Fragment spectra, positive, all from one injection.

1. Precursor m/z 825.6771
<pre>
[413.3413, 100] C28H45O2+
[191.1069, 33] C12H15O2+
[395.3312, 21] C28H43O+
[175.1121, 6] C12H15O+
[173.0964, 4] C12H13O+
</pre>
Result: Likely formula C28H44O2 ([2M+H]+, ion C56H89O4+). Likely class: Steroids and steroid derivatives. This ion alone may not settle the call. RT 17.5 min.

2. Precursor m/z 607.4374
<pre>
[607.4327, 100] C39H59O5+ (precursor)
[333.2417, 44] C21H33O3+
[331.2264, 21] C21H31O3+
[161.1325, 18] C12H17+
[95.0858, 17] C7H11+
[105.0702, 16] C8H9+
[119.0859, 16] C9H11+
[159.1169, 15] C12H15+
[133.1011, 15] C10H13+
[257.1901, 13] C18H25O+
[107.0860, 12] C8H11+
[173.1324, 12] C13H17+
[81.0703, 12] C6H9+
[175.1479, 12] C13H19+
</pre>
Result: Best ion formula, uncertain: C39H59O5+. RT 17.0 min.

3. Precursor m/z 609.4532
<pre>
[609.4506, 100] C39H61O5+ (precursor)
[333.2435, 43] C21H33O3+
[161.1328, 22] C12H17+
[259.2061, 22] C18H27O+
[133.1016, 18] C10H13+
[119.0859, 18] C9H11+
[95.0861, 17] C7H11+
[105.0703, 16] C8H9+
[109.1017, 15] C8H13+
[241.1952, 14] C18H25+
[91.0549, 14] C7H7+
[147.1173, 14] C11H15+
[173.1325, 14] C13H17+
[81.0703, 13] C6H9+
</pre>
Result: Best ion formula, uncertain: C39H61O5+. RT 17.2 min.

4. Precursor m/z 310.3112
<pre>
[310.3103, 100] C20H40NO+ (precursor)
[83.0858, 23] C6H11+
[293.2849, 21] C20H37O+ loss of NH3
[97.1014, 15] C7H13+
[95.0862, 12] C7H11+
[275.2738, 12] C20H35+ loss of H2O + NH3
[114.0918, 9] C6H12NO+
[69.0704, 9] C5H9+
[109.1016, 7] C8H13+
[135.1169, 6] C10H15+
[86.0607, 5] C4H8NO+
[149.1330, 4] C11H17+
[156.1386, 3] C9H18NO+
[184.1707, 2] C11H22NO+
</pre>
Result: A weak lead: FA 20:1 amide, C20H39NO, [M+H]+. RT 17.5 min.

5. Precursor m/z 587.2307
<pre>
[587.2275, 100] C35H31N4O5+ (precursor)
[483.2175, 26]
[511.2126, 22] C33H27N4O2+ loss of C2H4O3
[455.2226, 13]
[527.2076, 12] C33H27N4O3+ loss of C2H4O2
[543.2390, 9] C34H31N4O3+ loss of CO2
[500.2204, 6]
[121.1013, 3] C9H13+
[496.1910, 3]
[567.4188, 3]
[135.1170, 3] C10H15+
[119.0859, 2] C9H11+
[487.2131, 2] C31H27N4O2+
[147.0812, 2] C10H11O+
</pre>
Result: Best ion formula, uncertain: C35H31N4O5+. This scan alone may not settle the call. RT 17.0 min.
Structure candidates for C35H30N4O5 [M+H]+, most likely first: C=CC1=C(C)c2cc3[nH]c(c(C=CC(=O)O)c3C)c3c4nc(cc5[nH]c(cc1n2)c(C)c5C=C)C(C)=C4C(=O)C3C(=O)OC: 0.23; none of these: 0.77

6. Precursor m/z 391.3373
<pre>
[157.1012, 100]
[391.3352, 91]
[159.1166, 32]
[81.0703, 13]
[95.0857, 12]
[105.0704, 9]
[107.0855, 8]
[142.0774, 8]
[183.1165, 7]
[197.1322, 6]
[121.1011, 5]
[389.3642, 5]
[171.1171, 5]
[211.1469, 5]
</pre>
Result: Ranked ion formulas (unconfirmed): C29H43+, score 0.85. Under C29H43+: fragment formulas: 197.1322 C15H17+, 183.1165 C14H15+, 171.1171 C13H15+, 159.1166 C12H15+, 157.1012 C12H13+, 121.1011 C9H13+, 107.0855 C8H11+, 105.0704 C8H9+, 95.0857 C7H11+, 81.0703 C6H9+. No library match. RT 17.9 min.

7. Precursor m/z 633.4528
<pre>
[633.4497, 100] C41H61O5+ (precursor)
[331.2267, 40] C21H31O3+
[359.2580, 27] C23H35O3+
[119.0859, 21] C9H11+
[133.1015, 19] C10H13+
[91.0547, 18] C7H7+
[105.0702, 17] C8H9+
[95.0862, 17] C7H11+
[145.1013, 16] C11H13+
[159.1168, 14] C12H15+
[135.1179, 14] C10H15+
[185.1328, 13] C14H17+
[201.1640, 11] C15H21+
[171.1162, 11] C13H15+
</pre>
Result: Best ion formula, uncertain: C41H61O5+. RT 17.3 min.

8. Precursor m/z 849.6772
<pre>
[425.3411, 100] C29H45O2+
[191.1070, 43] C12H15O2+
[407.3313, 18] C29H43O+
[184.0741, 8]
</pre>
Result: Best ion formula, uncertain: C58H89O4+. RT 17.1 min.

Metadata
Source: Orbicella faveolata
MS platform: impact II
Preparation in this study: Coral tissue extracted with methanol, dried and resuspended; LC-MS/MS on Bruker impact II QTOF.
Setting: Sand
Time: Summer
Health: healthy (SCTLD absent)
Material: coral tissue extract
Study: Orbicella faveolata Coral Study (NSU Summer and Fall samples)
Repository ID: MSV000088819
